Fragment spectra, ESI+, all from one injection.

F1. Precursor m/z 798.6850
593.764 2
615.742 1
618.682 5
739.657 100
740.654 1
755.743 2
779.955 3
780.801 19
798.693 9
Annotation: Tentative composition C47H92NO8+. A better scan would help confirm this. Some main peaks are unassigned, so the spectrum may be mixed. RT = 24.2 min

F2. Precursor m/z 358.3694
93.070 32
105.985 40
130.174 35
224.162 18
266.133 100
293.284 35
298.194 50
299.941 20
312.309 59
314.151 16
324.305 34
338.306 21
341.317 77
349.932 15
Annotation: Tentative composition C22H48NO2+. A better scan would help confirm this. RT = 24.3 min

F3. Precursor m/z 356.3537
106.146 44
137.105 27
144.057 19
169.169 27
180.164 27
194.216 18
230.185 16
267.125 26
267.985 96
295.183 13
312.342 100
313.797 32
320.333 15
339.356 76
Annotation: Tentative composition C22H46NO2+. Some main peaks are unassigned, so the spectrum may be mixed. RT = 24.3 min

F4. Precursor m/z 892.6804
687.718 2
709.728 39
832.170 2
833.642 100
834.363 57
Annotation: Likely formula C50H96NO8P ([M+Na]+, ion C50H96NNaO8P+). Class: Glycerophospholipids. A better scan would help confirm this. Estimated probability 0.91. RT = 24.3 min.
Peaks:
833.642 = C48H91NaO7P+ loss of C2H5NO

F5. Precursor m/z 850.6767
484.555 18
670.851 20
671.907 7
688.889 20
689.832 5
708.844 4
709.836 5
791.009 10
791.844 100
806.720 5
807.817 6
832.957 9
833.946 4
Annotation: Tentative composition C48H93NNaO9+. Another ion of the same compound would help confirm this. RT = 24.3 min

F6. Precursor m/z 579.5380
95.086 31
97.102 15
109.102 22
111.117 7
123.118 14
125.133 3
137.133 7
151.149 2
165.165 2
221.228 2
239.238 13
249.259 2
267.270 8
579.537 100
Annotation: Tentative composition C37H71O4+. RT = 24.4 min.
Peaks:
579.537 = C37H71O4+ precursor
267.270 = C18H35O+
249.259 = C18H33+
239.238 = C16H31O+
221.228 = C16H29+
165.165 = C12H21+
151.149 = C11H19+
137.133 = C10H17+
125.133 = C9H17+
123.118 = C9H15+
111.117 = C8H15+
109.102 = C8H13+
97.102 = C7H13+
95.086 = C7H11+

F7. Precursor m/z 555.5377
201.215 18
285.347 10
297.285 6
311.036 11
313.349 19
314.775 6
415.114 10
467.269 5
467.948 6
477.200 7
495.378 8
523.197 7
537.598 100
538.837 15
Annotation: Tentative composition C35H71O4+. Another ion of the same compound would help confirm this. Some main peaks are unassigned, so the spectrum may be mixed. RT = 24.4 min

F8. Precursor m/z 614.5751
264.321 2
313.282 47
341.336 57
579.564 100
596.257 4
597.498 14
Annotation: Tentative composition C37H76NO5+. A better scan would help confirm this. Some main peaks are unassigned, so the spectrum may be mixed. RT = 24.4 min

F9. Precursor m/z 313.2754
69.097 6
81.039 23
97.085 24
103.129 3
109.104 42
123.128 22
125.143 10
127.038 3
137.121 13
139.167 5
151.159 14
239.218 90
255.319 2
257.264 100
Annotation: Tentative composition C19H37O3+. A better scan would help confirm this. Some main peaks are unassigned, so the spectrum may be mixed. RT = 24.4 min

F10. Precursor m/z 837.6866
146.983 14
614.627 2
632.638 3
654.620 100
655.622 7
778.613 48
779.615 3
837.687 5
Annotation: Likely the lipid SM 42:1;O2 (C47H95N2O6P, [M+Na]+). Estimated probability 0.83. RT = 24.4 min.
Peaks:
837.687 = C47H95N2NaO6P+ precursor
778.613 = C44H86NNaO6P+ loss of C3H9N
146.983 = C2H5NaO4P+

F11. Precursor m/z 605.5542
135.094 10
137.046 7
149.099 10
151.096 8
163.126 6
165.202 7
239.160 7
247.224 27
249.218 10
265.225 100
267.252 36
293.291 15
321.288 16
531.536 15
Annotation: Ion formula C39H73O4+; adduct and structure open. A better scan would help confirm this. Some main peaks are unassigned, so the spectrum may be mixed. RT = 24.4 min

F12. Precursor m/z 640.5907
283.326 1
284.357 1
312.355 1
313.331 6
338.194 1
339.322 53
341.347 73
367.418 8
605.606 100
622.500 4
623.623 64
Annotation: Ion formula C39H78NO5+; adduct and structure open. A better scan would help confirm this. Some main peaks are unassigned, so the spectrum may be mixed. RT = 24.4 min

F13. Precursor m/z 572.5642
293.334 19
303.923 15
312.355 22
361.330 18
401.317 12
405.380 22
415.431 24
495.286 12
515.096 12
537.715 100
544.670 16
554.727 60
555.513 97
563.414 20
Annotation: Tentative composition C35H74NO4+. A better scan would help confirm this. Some main peaks are unassigned, so the spectrum may be mixed. RT = 24.5 min

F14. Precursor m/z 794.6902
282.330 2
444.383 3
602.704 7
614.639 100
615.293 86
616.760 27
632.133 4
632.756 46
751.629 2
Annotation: Ion formula C48H92NO7+; adduct and structure open. A better scan would help confirm this. Some main peaks are unassigned, so the spectrum may be mixed. RT = 24.6 min

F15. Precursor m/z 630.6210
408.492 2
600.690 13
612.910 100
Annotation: Ion formula C42H80NO2+; adduct and structure open. A better scan would help confirm this. Some main peaks are unassigned, so the spectrum may be mixed. RT = 24.6 min

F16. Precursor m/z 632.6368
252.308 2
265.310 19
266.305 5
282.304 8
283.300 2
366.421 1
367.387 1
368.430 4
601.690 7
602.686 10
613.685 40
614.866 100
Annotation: Tentative composition C42H82NO2+. A better scan would help confirm this. Some main peaks are unassigned, so the spectrum may be mixed. RT = 24.6 min

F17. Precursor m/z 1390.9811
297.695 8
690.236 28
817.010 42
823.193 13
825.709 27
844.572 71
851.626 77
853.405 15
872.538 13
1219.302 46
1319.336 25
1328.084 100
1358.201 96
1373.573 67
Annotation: Tentative composition C75H142NO17P2+. A better scan would help confirm this. Some main peaks are unassigned, so the spectrum may be mixed. RT = 24.6 min

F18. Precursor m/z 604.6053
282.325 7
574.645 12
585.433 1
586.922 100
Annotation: Ion formula C40H78NO2+; adduct and structure open. A better scan would help confirm this. Some main peaks are unassigned, so the spectrum may be mixed. RT = 24.7 min

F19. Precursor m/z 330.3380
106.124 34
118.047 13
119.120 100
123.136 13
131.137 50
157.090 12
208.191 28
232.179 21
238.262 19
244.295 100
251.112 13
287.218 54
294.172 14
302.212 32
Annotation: Tentative composition C20H44NO2+. A better scan would help confirm this. Some main peaks are unassigned, so the spectrum may be mixed. RT = 24.7 min

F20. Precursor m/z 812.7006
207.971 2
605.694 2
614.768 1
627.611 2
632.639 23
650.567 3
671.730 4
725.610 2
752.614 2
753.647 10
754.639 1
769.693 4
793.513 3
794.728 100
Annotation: Ion formula C48H94NO8+; adduct and structure open. A better scan would help confirm this. Some main peaks are unassigned, so the spectrum may be mixed. RT = 24.7 min

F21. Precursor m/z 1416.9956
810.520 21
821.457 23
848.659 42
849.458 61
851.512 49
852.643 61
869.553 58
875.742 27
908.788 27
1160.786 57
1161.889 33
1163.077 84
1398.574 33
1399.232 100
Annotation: Tentative composition C77H144NO17P2+. A better scan would help confirm this. Some main peaks are unassigned, so the spectrum may be mixed. RT = 24.7 min

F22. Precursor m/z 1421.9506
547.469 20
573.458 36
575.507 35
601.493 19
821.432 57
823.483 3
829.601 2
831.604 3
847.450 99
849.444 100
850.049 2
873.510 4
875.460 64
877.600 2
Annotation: Tentative composition C77H140NaO17P2+. Another ion of the same compound would help confirm this. Some main peaks are unassigned, so the spectrum may be mixed. RT = 24.7 min

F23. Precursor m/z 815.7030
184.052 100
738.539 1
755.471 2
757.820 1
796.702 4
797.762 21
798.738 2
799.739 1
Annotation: Tentatively the lipid SM 42:1;O2 (C47H95N2O6P, [M+H]+). Estimated probability 0.55. RT = 24.7 min

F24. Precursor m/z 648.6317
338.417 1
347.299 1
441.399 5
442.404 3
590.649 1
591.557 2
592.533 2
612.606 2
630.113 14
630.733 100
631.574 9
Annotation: Tentative composition C42H82NO3+. Another ion of the same compound would help confirm this. Some main peaks are unassigned, so the spectrum may be mixed. RT = 24.8 min

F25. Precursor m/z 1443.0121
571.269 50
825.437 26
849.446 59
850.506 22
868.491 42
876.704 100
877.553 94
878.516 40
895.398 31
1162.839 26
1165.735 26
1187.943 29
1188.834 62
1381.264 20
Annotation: Tentative composition C79H146NO17P2+. Some main peaks are unassigned, so the spectrum may be mixed. RT = 24.8 min

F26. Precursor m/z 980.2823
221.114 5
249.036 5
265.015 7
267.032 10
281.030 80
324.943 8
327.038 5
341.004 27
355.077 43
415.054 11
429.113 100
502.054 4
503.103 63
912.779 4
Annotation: Likely siloxane background ion. A better scan would help confirm this. Estimated probability 0.93. RT = 24.9 min

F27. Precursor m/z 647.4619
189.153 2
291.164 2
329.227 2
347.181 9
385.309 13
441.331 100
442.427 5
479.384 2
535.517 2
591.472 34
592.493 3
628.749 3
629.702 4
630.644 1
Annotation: Likely Irgafos 168, CC(C)(C)c1ccc(OP(Oc2ccc(C(C)(C)C)cc2C(C)(C)C)Oc2ccc(C(C)(C)C)cc2C(C)(C)C)c(C(C)(C)C)c1 (C42H63O3P, [M+H]+). A better scan would help confirm this. Estimated probability 0.72. RT = 24.9 min.
Structure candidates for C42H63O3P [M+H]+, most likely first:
Irgafos 168, CC(C)(C)c1ccc(OP(Oc2ccc(C(C)(C)C)cc2C(C)(C)C)Oc2ccc(C(C)(C)C)cc2C(C)(C)C)c(C(C)(C)C)c1 72%
something else 28%
Peaks:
347.181 = C27H23+

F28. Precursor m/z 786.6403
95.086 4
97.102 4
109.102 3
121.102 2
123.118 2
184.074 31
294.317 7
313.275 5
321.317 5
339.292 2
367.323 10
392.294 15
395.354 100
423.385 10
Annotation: Tentatively the lipid PE O-40:2 (C45H88NO7P, [M+H]+). Estimated probability 0.55. RT = 24.9 min.
Peaks:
423.385 = C27H51O3+
395.354 = C25H47O3+
392.294 = C20H43NO4P+
367.323 = C23H43O3+
321.317 = C22H41O+
313.275 = C19H37O3+
294.317 = C20H40N+
184.074 = C5H15NO4P+

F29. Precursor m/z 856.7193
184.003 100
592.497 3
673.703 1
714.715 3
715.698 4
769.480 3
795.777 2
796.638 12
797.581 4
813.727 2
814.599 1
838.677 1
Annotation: Tentative composition C50H99NO7P+. A better scan would help confirm this. RT = 24.9 min

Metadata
Sample origin: Homo sapiens
Instrument: LTQ Orbitrap Velos
Time: 48 h
Material: cells
Strain: HEK293T
Treatment: viral protein orf10 plasmid
Title: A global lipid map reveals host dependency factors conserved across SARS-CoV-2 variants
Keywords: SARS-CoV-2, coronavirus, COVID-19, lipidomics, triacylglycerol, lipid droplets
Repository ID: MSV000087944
